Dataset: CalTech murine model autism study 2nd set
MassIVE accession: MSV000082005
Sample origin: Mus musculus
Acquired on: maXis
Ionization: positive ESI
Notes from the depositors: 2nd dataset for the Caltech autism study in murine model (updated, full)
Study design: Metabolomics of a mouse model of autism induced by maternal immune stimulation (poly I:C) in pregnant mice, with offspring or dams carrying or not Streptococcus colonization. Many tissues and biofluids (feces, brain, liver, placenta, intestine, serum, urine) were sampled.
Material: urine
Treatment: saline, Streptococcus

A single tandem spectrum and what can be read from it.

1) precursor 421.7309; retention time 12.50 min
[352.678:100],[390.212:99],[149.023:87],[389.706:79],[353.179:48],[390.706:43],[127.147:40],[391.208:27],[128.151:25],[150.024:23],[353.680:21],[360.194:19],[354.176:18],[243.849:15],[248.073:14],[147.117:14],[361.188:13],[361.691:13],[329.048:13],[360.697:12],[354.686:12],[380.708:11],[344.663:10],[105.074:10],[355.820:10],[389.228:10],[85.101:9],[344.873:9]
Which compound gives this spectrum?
Neutral losses: CH4O to 389.706.
